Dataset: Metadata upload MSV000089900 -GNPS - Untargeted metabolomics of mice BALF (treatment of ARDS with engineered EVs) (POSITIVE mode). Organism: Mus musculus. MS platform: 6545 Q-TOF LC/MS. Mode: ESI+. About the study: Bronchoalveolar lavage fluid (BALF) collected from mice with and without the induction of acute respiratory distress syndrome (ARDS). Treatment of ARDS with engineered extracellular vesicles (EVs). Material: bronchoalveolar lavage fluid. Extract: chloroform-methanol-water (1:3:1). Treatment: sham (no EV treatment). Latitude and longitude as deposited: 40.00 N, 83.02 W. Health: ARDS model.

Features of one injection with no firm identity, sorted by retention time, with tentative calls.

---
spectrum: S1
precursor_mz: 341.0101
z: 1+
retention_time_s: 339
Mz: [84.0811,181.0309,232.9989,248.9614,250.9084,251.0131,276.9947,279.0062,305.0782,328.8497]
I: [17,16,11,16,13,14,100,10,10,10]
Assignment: Formula candidates: C9H13N2O8S2+ (65% of fragment height). Mass differences fit CH2O2 + H2O to 276.9947.

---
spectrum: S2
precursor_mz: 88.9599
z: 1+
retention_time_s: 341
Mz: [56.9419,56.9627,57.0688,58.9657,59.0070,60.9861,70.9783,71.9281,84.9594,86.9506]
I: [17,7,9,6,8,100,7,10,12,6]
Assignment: Likely inorganic or metal-containing ion.

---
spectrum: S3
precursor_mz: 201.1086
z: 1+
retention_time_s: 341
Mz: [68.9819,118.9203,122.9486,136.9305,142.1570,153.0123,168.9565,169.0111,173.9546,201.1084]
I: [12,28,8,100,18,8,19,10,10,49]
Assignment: Likely inorganic or metal-containing ion. This scan alone may not settle the call.

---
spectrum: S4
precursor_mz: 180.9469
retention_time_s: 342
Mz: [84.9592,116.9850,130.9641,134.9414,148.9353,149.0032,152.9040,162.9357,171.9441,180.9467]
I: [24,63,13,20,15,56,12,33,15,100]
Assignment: Likely inorganic or metal-containing ion.

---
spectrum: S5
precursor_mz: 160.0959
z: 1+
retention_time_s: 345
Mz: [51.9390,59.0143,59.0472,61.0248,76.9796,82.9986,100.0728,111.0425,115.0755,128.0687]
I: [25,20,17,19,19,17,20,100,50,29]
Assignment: Ion formula probably C7H14NO3+. Much of the strong signal is not assigned to this ion.

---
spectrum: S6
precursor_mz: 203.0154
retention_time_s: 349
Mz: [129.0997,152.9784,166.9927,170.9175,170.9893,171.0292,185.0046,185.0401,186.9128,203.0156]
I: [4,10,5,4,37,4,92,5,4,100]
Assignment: Likely inorganic or metal-containing ion. This scan alone may not settle the call.

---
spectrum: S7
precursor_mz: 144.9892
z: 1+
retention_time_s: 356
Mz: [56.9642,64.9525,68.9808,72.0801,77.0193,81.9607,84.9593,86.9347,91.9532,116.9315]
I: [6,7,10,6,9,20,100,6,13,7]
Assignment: Likely inorganic or metal-containing ion.

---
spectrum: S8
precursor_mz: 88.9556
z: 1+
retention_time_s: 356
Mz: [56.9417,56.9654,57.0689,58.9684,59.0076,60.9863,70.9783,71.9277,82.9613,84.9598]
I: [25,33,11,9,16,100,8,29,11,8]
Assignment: Likely inorganic or metal-containing ion.

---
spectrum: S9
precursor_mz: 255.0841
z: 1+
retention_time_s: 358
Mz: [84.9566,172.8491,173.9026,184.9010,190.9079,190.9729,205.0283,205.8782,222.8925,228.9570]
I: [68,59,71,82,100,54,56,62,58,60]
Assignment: No confident match or formula.

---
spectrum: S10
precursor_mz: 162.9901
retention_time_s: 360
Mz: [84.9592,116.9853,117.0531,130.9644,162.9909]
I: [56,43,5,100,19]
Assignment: Likely inorganic or metal-containing ion.

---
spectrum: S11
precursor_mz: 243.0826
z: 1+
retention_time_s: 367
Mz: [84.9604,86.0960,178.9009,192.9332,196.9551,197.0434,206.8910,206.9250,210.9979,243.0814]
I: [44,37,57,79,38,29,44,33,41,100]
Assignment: Unassigned.

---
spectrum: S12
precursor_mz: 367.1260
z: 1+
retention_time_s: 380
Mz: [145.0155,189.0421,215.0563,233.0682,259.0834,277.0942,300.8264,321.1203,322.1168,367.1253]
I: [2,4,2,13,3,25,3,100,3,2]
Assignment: Formula candidates: C20H19N2O5+ (79% of fragment height); C18H20N2NaO5+ (83% of fragment height). Mass differences fit CH2O2 to 321.1203.

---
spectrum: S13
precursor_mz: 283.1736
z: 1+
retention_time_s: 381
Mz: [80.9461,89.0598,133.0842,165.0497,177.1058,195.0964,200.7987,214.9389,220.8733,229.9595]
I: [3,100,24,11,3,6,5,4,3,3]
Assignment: Tentatively Hexaethylene glycol, OCCOCCOCCOCCOCCOCCO or a related isomer (C12H26O7, [M+H]+). This scan alone may not settle the call.
Assigned peaks: 89.0598: C4H9O2+
Structure candidates for C12H26O7 [M+H]+, most likely first: 24% Hexaethylene glycol, OCCOCCOCCOCCOCCOCCO; 76% none of these

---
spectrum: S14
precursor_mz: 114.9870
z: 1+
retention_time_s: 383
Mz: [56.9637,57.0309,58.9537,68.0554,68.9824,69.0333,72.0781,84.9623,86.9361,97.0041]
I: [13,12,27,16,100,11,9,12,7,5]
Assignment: Likely inorganic or metal-containing ion.

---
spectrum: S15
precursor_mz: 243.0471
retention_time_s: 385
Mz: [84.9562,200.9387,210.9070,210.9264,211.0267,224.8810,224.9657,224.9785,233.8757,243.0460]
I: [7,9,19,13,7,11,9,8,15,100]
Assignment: Likely inorganic or metal-containing ion.

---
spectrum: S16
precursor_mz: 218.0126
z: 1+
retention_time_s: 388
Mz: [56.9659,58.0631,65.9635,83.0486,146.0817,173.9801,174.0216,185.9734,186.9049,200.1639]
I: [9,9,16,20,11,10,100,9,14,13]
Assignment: Mass differences fit CO2 to 174.0216.

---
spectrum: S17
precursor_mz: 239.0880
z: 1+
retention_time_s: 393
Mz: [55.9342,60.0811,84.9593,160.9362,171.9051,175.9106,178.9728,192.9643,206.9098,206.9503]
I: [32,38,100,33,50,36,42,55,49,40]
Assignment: Unknown.

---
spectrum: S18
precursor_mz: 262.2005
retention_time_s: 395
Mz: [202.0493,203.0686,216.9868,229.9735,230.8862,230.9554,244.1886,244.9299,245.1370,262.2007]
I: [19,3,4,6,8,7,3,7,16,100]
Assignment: Ion formula probably C13H28NO4+. This scan alone may not settle the call.

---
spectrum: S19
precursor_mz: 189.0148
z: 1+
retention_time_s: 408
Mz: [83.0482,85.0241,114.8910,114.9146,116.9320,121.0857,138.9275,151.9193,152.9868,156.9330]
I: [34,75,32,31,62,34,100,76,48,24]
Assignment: Likely inorganic or metal-containing ion.

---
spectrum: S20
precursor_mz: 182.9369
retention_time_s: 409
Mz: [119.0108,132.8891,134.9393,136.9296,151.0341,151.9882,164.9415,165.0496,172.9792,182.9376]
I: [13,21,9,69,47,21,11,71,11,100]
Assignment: Ion formula probably C5H2ClNaO2P+. This scan alone may not settle the call.

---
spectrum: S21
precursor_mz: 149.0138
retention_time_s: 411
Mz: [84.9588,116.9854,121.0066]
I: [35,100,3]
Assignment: Likely inorganic or metal-containing ion.

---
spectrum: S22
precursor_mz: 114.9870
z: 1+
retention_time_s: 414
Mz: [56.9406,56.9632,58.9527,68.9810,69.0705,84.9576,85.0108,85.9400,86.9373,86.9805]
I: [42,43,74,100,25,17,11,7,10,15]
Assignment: Likely inorganic or metal-containing ion.

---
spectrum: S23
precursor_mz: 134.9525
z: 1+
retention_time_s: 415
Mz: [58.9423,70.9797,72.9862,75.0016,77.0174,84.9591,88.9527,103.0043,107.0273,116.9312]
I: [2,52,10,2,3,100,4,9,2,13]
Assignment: Likely inorganic or metal-containing ion.

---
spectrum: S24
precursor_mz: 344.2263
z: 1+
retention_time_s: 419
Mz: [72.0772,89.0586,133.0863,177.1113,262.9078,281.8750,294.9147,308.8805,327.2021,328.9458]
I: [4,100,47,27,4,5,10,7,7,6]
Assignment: Ion formula probably C14H34NO8+. Another ion of the same compound would help confirm this.
Assigned peaks: 89.0586: C4H9O2+; 133.0863: C6H13O3+; 177.1113: C8H17O4+

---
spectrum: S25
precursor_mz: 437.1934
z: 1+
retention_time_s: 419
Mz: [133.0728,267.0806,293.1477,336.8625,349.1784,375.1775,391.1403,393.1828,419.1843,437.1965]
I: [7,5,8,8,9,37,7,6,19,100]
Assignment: Formula candidates: C18H33N2O8S+ (64% of fragment height).

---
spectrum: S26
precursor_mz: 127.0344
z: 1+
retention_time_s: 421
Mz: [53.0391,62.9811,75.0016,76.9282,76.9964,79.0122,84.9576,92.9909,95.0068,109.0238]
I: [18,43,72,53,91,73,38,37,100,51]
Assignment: Likely magnesium adduct ion: MgC3H7N2O2+.

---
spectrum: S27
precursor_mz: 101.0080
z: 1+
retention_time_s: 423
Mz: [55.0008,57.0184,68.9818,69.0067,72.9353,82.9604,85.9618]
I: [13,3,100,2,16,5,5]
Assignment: Likely inorganic or metal-containing ion.

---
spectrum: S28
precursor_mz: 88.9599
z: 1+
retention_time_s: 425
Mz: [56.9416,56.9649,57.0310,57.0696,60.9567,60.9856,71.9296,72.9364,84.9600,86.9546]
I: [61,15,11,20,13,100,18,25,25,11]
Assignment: Likely inorganic or metal-containing ion.

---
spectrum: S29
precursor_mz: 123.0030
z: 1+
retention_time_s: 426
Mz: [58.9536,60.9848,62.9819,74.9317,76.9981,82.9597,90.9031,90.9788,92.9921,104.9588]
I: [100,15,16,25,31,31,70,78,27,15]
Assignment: Likely inorganic or metal-containing ion. This scan alone may not settle the call.

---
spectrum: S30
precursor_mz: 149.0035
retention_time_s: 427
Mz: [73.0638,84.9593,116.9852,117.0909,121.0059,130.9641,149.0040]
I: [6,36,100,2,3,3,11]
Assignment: Likely inorganic or metal-containing ion.

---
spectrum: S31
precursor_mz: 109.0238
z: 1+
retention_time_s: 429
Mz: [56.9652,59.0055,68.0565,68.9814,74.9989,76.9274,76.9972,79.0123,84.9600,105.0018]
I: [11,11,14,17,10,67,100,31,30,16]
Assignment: Mass differences fit CH2O to 79.0123, CH4O to 76.9972.

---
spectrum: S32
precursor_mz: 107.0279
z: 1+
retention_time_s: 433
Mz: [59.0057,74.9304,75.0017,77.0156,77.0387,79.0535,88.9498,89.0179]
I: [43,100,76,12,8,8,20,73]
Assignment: Mass differences fit H2O to 89.0179, CH4O to 75.0017.

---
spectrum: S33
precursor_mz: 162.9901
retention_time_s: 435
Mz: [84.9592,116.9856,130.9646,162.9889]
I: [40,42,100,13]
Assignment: Likely inorganic or metal-containing ion.

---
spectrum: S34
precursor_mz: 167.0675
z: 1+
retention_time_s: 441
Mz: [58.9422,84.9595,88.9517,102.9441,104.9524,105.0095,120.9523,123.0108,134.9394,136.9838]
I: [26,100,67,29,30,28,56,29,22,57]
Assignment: Unassigned.
